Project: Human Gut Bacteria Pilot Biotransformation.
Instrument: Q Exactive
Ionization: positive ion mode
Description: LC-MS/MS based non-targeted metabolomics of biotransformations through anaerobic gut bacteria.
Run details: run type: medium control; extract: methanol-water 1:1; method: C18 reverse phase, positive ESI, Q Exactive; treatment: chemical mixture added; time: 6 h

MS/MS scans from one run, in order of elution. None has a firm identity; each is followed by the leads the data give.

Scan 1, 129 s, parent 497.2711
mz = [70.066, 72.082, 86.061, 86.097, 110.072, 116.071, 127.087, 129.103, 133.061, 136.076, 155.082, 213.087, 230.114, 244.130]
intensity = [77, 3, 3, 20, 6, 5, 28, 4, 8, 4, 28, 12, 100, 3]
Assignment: Tentatively CCC(C)C(NC(=O)C1CCCN1C(=O)CN)C(=O)N1CCCC1C(=O)NC(CC(N)=O)C(=O)O or a related isomer (C22H36N6O7, [M+H]+). Class: Polypeptides. (p = 0.52).
Annotated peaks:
230.114 C9H16N3O4+
213.087 C9H13N2O4+
155.082 C7H11N2O2+
133.061 C4H9N2O3+
129.103 C6H13N2O+
127.087 C6H11N2O+
116.071 C5H10NO2+
110.072 C5H8N3+
86.097 C5H12N+
70.066 C4H8N+
Chance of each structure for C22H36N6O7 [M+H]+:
CCC(C)C(NC(=O)C1CCCN1C(=O)CN)C(=O)N1CCCC1C(=O)NC(CC(N)=O)C(=O)O 0.20
CC(C)CC(NC(=O)C1CCCN1C(=O)CN)C(=O)N1CCCC1C(=O)NC(CC(N)=O)C(=O)O (in silico) 0.06
something else 0.74

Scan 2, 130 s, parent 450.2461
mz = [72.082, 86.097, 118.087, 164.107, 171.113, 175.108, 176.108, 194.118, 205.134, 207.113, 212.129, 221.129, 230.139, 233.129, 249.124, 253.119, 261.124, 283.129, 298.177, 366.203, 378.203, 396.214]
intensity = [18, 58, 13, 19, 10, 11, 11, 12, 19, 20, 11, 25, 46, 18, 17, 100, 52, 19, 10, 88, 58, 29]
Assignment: Likely magnesium adduct ion: MgC18H39N4O5Cl+. (p = 0.74)

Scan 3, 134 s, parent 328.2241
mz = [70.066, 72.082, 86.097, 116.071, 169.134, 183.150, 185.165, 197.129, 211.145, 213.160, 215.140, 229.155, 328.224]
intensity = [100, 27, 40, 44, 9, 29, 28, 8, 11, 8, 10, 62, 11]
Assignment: Tentatively Leu-Val-Pro, CC(C)CC(N)C(=O)NC(C(=O)N1CCCC1C(=O)O)C(C)C or a related isomer (C16H29N3O4, [M+H]+). Class: Carboxylic acids and derivatives. (p = 0.52).
Annotated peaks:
328.224 C16H30N3O4+ (precursor)
229.155 C11H21N2O3+
215.140 C10H19N2O3+
213.160 C11H21N2O2+
211.145 C11H19N2O2+
197.129 C10H17N2O2+
185.165 C10H21N2O+
183.150 C10H19N2O+
169.134 C9H17N2O+
116.071 C5H10NO2+
86.097 C5H12N+
72.082 C4H10N+
70.066 C4H8N+
Chance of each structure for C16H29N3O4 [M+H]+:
Ile-Val-Pro, CCC(C)C(N)C(=O)NC(C(=O)N1CCCC1C(=O)O)C(C)C 0.14
Leu-Val-Pro, CC(C)CC(N)C(=O)NC(C(=O)N1CCCC1C(=O)O)C(C)C 0.06
Val-Ile-Pro, CCC(C)C(NC(=O)C(N)C(C)C)C(=O)N1CCCC1C(=O)O 0.06
something else 0.74

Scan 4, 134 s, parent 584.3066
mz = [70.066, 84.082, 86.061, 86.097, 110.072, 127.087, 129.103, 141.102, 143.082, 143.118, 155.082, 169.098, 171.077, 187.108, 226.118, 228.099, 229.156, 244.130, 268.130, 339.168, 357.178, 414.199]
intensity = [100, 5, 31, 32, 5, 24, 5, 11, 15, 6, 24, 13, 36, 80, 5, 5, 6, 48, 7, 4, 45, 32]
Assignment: C25H42N7O9+; most likely C25H41N7O9 as [M+H]+. No structure assigned. Class: Polypeptides. (p = 0.82).
Annotated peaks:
414.199 C17H28N5O7+
357.178 C15H25N4O6+
339.168 C15H23N4O5+
268.130 C12H18N3O4+
244.130 C10H18N3O4+
229.156 C11H21N2O3+
228.099 C9H14N3O4+
187.108 C8H15N2O3+
171.077 C7H11N2O3+
169.098 C8H13N2O2+
155.082 C7H11N2O2+
143.118 C7H15N2O+
143.082 C6H11N2O2+
141.102 C7H13N2O+
129.103 C6H13N2O+
127.087 C6H11N2O+
110.072 C5H8N3+
86.097 C5H12N+
86.061 C4H8NO+
84.082 C5H10N+
70.066 C4H8N+

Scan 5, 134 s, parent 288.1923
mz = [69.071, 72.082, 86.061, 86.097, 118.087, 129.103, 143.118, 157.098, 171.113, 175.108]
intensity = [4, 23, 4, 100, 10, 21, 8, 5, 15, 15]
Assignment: Tentatively Ile-Gly-Val, CCC(C)C(N)C(=O)NCC(=O)NC(C(=O)O)C(C)C or a related isomer (C13H25N3O4, [M+H]+). Class: Polypeptides. (p = 0.57).
Annotated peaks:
175.108 C7H15N2O3+
171.113 C8H15N2O2+
157.098 C7H13N2O2+
143.118 C7H15N2O+
129.103 C6H13N2O+
118.087 C5H12NO2+
86.097 C5H12N+
72.082 C4H10N+
Chance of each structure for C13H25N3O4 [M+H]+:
Ile-Gly-Val, CCC(C)C(N)C(=O)NCC(=O)NC(C(=O)O)C(C)C 0.57
Leu-Gly-Val, CC(C)CC(N)C(=O)NCC(=O)NC(C(=O)O)C(C)C 0.06
something else 0.37

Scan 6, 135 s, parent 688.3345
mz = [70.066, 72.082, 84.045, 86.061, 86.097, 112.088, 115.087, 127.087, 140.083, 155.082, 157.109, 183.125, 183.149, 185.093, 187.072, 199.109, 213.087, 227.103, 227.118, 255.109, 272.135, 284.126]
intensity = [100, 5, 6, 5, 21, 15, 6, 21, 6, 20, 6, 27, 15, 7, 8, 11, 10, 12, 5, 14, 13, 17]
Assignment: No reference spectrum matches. Formula: undetermined. Small ions: 157.109 C6H13N4O+, 155.082 C7H11N2O2+, 140.083 C6H10N3O+, 127.087 C6H11N2O+, 115.087 C5H11N2O+, 112.088 C5H10N3+, 86.097 C5H12N+, 72.082 C4H10N+. Possible markers: 86.097 (leucine or isoleucine immonium).

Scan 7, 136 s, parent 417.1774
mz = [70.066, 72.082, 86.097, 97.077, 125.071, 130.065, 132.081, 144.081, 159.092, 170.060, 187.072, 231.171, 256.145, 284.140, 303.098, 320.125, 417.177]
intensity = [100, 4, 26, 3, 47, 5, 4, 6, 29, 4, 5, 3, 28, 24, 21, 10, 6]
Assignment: Likely O=C(O)CC(NC(=O)C(Cc1c[nH]c2ccccc12)NC(=O)C1CCCN1)C(=O)O or a close isomer (C20H24N4O6, [M+H]+). Class: Peptidomimetics. (p = 0.73).
Annotated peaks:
417.177 C20H25N4O6+ (precursor)
320.125 C15H18N3O5+
303.098 C15H15N2O5+
284.140 C16H18N3O2+
256.145 C15H18N3O+
187.072 C7H11N2O4+
170.060 C11H8NO+
159.092 C10H11N2+
144.081 C10H10N+
130.065 C9H8N+
125.071 C6H9N2O+
86.097 C5H12N+
72.082 C4H10N+
70.066 C4H8N+
Chance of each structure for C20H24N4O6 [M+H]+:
O=C(O)CC(NC(=O)C(Cc1c[nH]c2ccccc12)NC(=O)C1CCCN1)C(=O)O 0.73
something else 0.27

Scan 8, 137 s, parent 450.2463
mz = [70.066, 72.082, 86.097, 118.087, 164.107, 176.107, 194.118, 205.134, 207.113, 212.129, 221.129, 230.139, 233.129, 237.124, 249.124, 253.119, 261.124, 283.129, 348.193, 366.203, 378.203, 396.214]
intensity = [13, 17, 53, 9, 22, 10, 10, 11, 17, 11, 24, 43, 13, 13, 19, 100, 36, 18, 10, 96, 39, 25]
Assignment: Likely magnesium adduct ion: MgC18H39N4O5Cl+. (p = 0.74)

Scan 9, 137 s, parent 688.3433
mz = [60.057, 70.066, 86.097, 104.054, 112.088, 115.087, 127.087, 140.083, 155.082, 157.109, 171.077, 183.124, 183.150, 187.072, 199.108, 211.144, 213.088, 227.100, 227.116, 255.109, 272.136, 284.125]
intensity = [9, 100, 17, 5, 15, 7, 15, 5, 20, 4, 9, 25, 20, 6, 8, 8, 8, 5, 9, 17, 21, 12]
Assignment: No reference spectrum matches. Formula: undetermined. Small ions: 171.077 C7H11N2O3+, 155.082 C7H11N2O2+, 127.087 C6H11N2O+, 115.087 C5H11N2O+, 112.088 C5H10N3+, 86.097 C5H12N+. Possible markers: 86.097 (leucine or isoleucine immonium).

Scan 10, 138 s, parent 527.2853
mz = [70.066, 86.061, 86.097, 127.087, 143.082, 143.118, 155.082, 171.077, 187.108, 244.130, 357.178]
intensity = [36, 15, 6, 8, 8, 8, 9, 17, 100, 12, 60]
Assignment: C23H39N6O8+; most likely C23H38N6O8 as [M+H]+. No structure assigned. (p = 0.87).
Annotated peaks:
357.178 C15H25N4O6+
244.130 C10H18N3O4+
187.108 C8H15N2O3+
171.077 C7H11N2O3+
155.082 C7H11N2O2+
143.118 C7H15N2O+
143.082 C6H11N2O2+
127.087 C6H11N2O+
86.097 C5H12N+
86.061 C4H8NO+
70.066 C4H8N+

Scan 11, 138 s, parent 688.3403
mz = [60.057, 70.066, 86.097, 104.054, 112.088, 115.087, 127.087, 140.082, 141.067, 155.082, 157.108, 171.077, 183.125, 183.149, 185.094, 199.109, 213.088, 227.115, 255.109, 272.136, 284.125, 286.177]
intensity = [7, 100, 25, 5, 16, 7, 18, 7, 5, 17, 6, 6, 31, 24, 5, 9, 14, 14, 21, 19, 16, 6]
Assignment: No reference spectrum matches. Formula: undetermined. Small ions: 171.077 C7H11N2O3+, 155.082 C7H11N2O2+, 141.067 C6H9N2O2+, 140.082 C6H10N3O+, 127.087 C6H11N2O+, 115.087 C5H11N2O+, 112.088 C5H10N3+, 86.097 C5H12N+. Possible markers: 86.097 (leucine or isoleucine immonium).

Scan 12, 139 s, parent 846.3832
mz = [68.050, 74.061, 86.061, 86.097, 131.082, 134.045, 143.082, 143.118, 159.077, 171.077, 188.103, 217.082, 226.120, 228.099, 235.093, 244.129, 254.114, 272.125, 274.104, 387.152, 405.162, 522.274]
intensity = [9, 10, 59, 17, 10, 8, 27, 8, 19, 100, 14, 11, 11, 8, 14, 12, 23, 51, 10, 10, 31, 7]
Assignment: Best ion formula, uncertain: C34H56N9O16+. (p = 0.79).
Annotated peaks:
522.274 C16H40N7O12+
274.104 C10H16N3O6+
272.125 C11H18N3O5+
254.114 C11H16N3O4+
244.129 C10H18N3O4+
235.093 C8H15N2O6+
228.099 C9H14N3O4+
226.120 C10H16N3O3+
217.082 C8H13N2O5+
188.103 C7H14N3O3+
171.077 C7H11N2O3+
159.077 C6H11N2O3+
143.118 C7H15N2O+
143.082 C6H11N2O2+
134.045 C4H8NO4+
131.082 C5H11N2O2+
86.097 C5H12N+
86.061 C4H8NO+
74.061 C3H8NO+
68.050 C4H6N+

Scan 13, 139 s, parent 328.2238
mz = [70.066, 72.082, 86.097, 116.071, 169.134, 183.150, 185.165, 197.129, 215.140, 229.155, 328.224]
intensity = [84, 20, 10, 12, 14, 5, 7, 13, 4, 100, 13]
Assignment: Tentatively Diprotin B, CC(C)CC(NC(=O)C1CCCN1C(=O)C(N)C(C)C)C(=O)O or a related isomer (C16H29N3O4, [M+H]+). Class: Carboxylic acids and derivatives. (p = 0.52).
Annotated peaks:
328.224 C16H30N3O4+ (precursor)
229.155 C11H21N2O3+
197.129 C10H17N2O2+
185.165 C10H21N2O+
183.150 C10H19N2O+
169.134 C9H17N2O+
116.071 C5H10NO2+
86.097 C5H12N+
72.082 C4H10N+
70.066 C4H8N+
Chance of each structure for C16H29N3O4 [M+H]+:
Diprotin B, CC(C)CC(NC(=O)C1CCCN1C(=O)C(N)C(C)C)C(=O)O 0.30
CCC(C)C(NC(=O)C1CCCN1C(=O)C(N)C(C)C)C(=O)O 0.11
something else 0.59

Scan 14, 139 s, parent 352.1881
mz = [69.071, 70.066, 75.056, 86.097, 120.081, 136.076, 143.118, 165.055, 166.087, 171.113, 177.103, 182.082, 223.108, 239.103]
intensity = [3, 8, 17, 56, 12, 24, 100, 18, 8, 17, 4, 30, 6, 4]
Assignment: Tentatively Gly-Ile-Tyr, CCC(C)C(NC(=O)CN)C(=O)NC(Cc1ccc(O)cc1)C(=O)O or a related isomer (C17H25N3O5, [M+H]+). (p = 0.52).
Annotated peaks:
223.108 C11H15N2O3+
182.082 C9H12NO3+
177.103 C10H13N2O+
171.113 C8H15N2O2+
166.087 C9H12NO2+
165.055 C9H9O3+
143.118 C7H15N2O+
136.076 C8H10NO+
120.081 C8H10N+
86.097 C5H12N+
75.056 C2H7N2O+
70.066 C4H8N+
Chance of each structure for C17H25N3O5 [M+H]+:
Gly-Ile-Tyr, CCC(C)C(NC(=O)CN)C(=O)NC(Cc1ccc(O)cc1)C(=O)O 0.11
Gly-Leu-Tyr, CC(C)CC(NC(=O)CN)C(=O)NC(Cc1ccc(O)cc1)C(=O)O 0.08
Leu-Gly-Tyr, CC(C)CC(N)C(=O)NCC(=O)NC(Cc1ccc(O)cc1)C(=O)O 0.06
Ile-Gly-Tyr, CCC(C)C(N)C(=O)NCC(=O)NC(Cc1ccc(O)cc1)C(=O)O 0.04
something else 0.71

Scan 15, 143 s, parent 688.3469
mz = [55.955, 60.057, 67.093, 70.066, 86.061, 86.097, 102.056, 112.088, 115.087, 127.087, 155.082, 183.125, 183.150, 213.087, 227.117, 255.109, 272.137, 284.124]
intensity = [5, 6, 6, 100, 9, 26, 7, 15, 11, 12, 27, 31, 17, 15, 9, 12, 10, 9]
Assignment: Best ion formula, uncertain: C28H50N9O9S+. Another ion of the same compound would help confirm this. (p = 0.54).
Annotated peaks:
213.087 C9H13N2O4+
183.150 C10H19N2O+
183.125 C8H15N4O+
155.082 C7H11N2O2+
127.087 C6H11N2O+
115.087 C5H11N2O+
112.088 C5H10N3+
102.056 C4H8NO2+
86.097 C5H12N+
86.061 C4H8NO+
70.066 C4H8N+

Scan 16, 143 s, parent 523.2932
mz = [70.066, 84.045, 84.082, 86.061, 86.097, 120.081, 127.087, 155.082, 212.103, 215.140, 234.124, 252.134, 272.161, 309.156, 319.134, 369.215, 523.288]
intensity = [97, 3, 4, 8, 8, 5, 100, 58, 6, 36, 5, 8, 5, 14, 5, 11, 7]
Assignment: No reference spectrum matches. Formula: undetermined. Small ions: 155.082 C7H11N2O2+, 127.087 C6H11N2O+, 86.097 C5H12N+, 86.061 C4H8NO+.

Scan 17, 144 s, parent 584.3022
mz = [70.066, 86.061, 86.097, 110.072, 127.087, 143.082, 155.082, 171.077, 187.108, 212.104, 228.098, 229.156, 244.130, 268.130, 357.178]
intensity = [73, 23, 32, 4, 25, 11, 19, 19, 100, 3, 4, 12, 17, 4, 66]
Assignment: C25H42N7O9+; most likely C25H41N7O9 as [M+H]+. No structure assigned. Class: Polypeptides. (p = 0.82).
Annotated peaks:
357.178 C15H25N4O6+
268.130 C12H18N3O4+
244.130 C10H18N3O4+
229.156 C11H21N2O3+
228.098 C9H14N3O4+
187.108 C8H15N2O3+
171.077 C7H11N2O3+
155.082 C7H11N2O2+
143.082 C6H11N2O2+
127.087 C6H11N2O+
86.097 C5H12N+
86.061 C4H8NO+
70.066 C4H8N+

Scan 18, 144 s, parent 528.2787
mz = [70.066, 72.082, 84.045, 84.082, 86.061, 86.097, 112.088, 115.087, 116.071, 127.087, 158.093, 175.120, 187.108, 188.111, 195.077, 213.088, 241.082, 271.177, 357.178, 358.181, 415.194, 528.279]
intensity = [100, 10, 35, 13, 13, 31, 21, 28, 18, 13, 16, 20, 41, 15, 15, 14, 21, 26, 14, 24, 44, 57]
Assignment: Best ion formula, uncertain: C22H38N7O8+. (p = 0.53).
Annotated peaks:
528.279 C22H38N7O8+ (precursor)
415.194 C16H27N6O7+
357.178 C15H25N4O6+
271.177 C12H23N4O3+
241.082 C10H13N2O5+
213.088 C9H13N2O4+
195.077 C9H11N2O3+
187.108 C8H15N2O3+
175.120 C6H15N4O2+
158.093 C6H12N3O2+
127.087 C6H11N2O+
116.071 C5H10NO2+
115.087 C5H11N2O+
112.088 C5H10N3+
86.097 C5H12N+
86.061 C4H8NO+
84.082 C5H10N+
84.045 C4H6NO+
72.082 C4H10N+
70.066 C4H8N+

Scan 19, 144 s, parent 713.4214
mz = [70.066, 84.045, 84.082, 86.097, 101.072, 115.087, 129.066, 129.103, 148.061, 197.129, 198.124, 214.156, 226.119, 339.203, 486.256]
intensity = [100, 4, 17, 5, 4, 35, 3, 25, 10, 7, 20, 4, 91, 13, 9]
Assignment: C32H57N8O10+; most likely C32H56N8O10 as [M+H]+. No structure assigned. Class: Carboxylic acids and derivatives. (p = 0.85).
Annotated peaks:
486.256 C21H36N5O8+
226.119 C10H16N3O3+
214.156 C10H20N3O2+
198.124 C9H16N3O2+
197.129 C10H17N2O2+
148.061 C5H10NO4+
129.103 C6H13N2O+
115.087 C5H11N2O+
101.072 C4H9N2O+
86.097 C5H12N+
84.082 C5H10N+
84.045 C4H6NO+
70.066 C4H8N+

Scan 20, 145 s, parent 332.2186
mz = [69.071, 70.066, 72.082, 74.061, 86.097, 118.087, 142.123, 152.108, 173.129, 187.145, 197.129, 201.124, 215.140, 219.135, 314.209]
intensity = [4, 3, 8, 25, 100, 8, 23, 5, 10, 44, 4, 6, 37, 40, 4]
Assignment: Tentatively Ile-Thr-Val, CCC(C)C(N)C(=O)NC(C(=O)NC(C(=O)O)C(C)C)C(C)O or a related isomer (C15H29N3O5, [M+H]+). Class: Polypeptides. (p = 0.52).
Annotated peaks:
219.135 C9H19N2O4+
215.140 C10H19N2O3+
201.124 C9H17N2O3+
187.145 C9H19N2O2+
173.129 C8H17N2O2+
152.108 C9H14NO+
142.123 C8H16NO+
118.087 C5H12NO2+
86.097 C5H12N+
74.061 C3H8NO+
72.082 C4H10N+
69.071 C5H9+
Chance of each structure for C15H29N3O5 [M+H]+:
Ile-Thr-Val, CCC(C)C(N)C(=O)NC(C(=O)NC(C(=O)O)C(C)C)C(C)O 0.41
Leu-Thr-Val, CC(C)CC(N)C(=O)NC(C(=O)NC(C(=O)O)C(C)C)C(C)O 0.07
something else 0.52

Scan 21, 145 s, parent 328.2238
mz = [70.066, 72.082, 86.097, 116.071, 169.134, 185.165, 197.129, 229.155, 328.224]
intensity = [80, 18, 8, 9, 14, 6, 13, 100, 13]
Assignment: Tentatively Diprotin B, CC(C)CC(NC(=O)C1CCCN1C(=O)C(N)C(C)C)C(=O)O or a related isomer (C16H29N3O4, [M+H]+). Class: Carboxylic acids and derivatives. (p = 0.52).
Annotated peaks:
328.224 C16H30N3O4+ (precursor)
229.155 C11H21N2O3+
197.129 C10H17N2O2+
185.165 C10H21N2O+
169.134 C9H17N2O+
116.071 C5H10NO2+
86.097 C5H12N+
72.082 C4H10N+
70.066 C4H8N+
Chance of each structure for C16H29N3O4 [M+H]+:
Diprotin B, CC(C)CC(NC(=O)C1CCCN1C(=O)C(N)C(C)C)C(=O)O 0.30
CCC(C)C(NC(=O)C1CCCN1C(=O)C(N)C(C)C)C(=O)O 0.11
something else 0.59

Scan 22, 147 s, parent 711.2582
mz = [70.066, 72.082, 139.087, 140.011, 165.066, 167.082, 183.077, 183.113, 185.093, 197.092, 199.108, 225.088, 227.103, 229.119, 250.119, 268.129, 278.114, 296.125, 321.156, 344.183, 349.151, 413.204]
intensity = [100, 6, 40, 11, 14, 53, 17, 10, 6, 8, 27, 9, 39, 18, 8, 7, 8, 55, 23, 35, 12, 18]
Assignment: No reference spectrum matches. Formula: undetermined. Small ions: 167.082 C8H11N2O2+, 139.087 C7H11N2O+, 72.082 C4H10N+.
